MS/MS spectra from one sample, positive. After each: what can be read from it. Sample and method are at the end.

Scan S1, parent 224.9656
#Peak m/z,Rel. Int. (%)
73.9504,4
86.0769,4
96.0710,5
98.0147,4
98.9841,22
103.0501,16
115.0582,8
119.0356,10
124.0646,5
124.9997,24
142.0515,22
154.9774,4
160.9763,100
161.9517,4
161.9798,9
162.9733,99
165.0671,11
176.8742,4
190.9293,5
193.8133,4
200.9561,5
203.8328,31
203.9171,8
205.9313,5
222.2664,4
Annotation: Reads as inorganic or metal-containing ion. Retention time: 1.0 min.

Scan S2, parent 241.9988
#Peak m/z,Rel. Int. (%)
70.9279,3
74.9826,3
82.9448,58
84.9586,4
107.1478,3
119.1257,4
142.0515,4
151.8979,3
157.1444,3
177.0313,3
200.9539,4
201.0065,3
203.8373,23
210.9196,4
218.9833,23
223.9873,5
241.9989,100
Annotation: Reads as inorganic or metal-containing ion. Retention time: 1.1 min.

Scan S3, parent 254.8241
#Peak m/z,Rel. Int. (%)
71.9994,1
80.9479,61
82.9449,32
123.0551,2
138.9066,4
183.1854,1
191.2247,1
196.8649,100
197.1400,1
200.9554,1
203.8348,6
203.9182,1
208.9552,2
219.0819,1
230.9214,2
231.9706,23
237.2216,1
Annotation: Reads as inorganic or metal-containing ion. Retention time: 1.3 min.

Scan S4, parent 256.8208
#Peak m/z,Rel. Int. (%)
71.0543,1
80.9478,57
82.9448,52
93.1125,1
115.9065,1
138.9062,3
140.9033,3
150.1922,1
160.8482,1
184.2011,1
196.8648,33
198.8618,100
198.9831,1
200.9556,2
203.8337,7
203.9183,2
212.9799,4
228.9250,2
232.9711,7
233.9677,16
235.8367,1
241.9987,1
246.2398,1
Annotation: Reads as inorganic or metal-containing ion. Retention time: 1.3 min.

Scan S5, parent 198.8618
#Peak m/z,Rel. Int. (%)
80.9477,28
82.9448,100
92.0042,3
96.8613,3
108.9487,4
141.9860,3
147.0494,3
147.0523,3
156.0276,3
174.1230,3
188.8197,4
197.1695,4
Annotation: Reads as inorganic or metal-containing ion. Retention time: 1.3 min.

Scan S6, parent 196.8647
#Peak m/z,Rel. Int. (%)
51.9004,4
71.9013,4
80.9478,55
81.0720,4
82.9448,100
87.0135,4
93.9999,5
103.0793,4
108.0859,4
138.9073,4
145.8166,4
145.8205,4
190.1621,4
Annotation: Reads as inorganic or metal-containing ion. Retention time: 1.4 min.

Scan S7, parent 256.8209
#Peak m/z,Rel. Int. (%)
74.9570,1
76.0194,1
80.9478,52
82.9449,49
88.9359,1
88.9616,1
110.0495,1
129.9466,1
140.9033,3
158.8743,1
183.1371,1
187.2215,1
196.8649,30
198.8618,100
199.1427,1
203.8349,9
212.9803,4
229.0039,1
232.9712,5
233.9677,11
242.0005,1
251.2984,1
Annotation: Reads as inorganic or metal-containing ion. Retention time: 1.4 min.

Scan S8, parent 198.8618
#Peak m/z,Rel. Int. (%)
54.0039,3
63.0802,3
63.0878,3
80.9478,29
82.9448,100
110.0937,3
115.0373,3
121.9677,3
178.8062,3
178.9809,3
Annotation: Reads as inorganic or metal-containing ion. Retention time: 1.4 min.

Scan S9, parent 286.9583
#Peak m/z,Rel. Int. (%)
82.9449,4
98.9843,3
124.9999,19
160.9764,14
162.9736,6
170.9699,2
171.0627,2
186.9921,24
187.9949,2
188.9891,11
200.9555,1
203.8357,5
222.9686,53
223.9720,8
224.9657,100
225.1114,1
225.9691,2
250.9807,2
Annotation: The ion is C6H13Cl3O4P+. The selected precursor is its M+2 isotope peak. Retention time: 1.5 min.

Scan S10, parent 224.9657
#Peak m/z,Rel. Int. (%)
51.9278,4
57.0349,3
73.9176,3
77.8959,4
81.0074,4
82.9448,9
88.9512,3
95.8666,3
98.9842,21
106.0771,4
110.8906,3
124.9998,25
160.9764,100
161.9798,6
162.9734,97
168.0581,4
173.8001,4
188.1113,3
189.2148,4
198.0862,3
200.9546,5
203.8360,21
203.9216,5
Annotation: Reads as inorganic or metal-containing ion. Retention time: 1.5 min.

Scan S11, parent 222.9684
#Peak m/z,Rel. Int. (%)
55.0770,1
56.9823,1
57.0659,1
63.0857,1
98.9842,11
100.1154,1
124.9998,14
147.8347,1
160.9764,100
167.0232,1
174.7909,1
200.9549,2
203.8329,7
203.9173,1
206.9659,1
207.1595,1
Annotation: Tentative composition C4H10Cl2O4P+. Class: Organic phosphoric acids and derivatives. Possibly formed in the source. Retention time: 1.6 min.

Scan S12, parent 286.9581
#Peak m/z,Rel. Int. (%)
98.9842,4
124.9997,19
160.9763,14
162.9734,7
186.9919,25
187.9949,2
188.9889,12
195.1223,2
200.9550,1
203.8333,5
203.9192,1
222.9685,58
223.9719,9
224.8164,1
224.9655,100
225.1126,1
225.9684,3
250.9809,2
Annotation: Tentative composition C6H13Cl3O4P+. The selected precursor is its M+2 isotope peak. Retention time: 1.6 min.

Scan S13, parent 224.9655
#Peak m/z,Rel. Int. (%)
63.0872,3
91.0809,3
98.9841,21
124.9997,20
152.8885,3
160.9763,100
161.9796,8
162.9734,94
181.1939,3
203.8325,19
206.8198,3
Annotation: Reads as inorganic or metal-containing ion. Retention time: 1.6 min.

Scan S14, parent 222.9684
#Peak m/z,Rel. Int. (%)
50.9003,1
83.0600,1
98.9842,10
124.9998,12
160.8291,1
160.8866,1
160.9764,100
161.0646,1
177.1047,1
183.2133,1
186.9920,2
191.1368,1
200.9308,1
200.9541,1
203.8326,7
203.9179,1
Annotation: Tentative composition C4H10Cl2O4P+. Class: Organic phosphoric acids and derivatives. Possibly formed in the source. Retention time: 1.8 min.

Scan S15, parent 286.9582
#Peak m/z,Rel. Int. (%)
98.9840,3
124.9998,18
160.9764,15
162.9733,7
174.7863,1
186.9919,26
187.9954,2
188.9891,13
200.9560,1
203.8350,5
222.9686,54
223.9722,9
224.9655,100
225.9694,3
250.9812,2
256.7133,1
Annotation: Tentative composition C6H13Cl3O4P+. The selected precursor is its M+2 isotope peak. Retention time: 1.8 min.

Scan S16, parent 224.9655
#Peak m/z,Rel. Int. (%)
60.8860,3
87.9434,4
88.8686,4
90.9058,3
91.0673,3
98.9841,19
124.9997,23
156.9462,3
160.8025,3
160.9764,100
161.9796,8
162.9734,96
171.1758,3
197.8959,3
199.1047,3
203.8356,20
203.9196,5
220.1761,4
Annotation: Reads as inorganic or metal-containing ion. Retention time: 1.8 min.

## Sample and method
Listed for the study as a whole: microalgae, Cladophora, Ascophyllum nodosum, Saccorhiza polyschides
Mass spectrometer: LTQ Orbitrap
This injection: material: microalgal culture extract; strain: CCAP 944-6; extract: ethyl acetate
Data set: Exploring the Chemical Space of Seaweeds and Microalgae Using Comparative Metabolomics
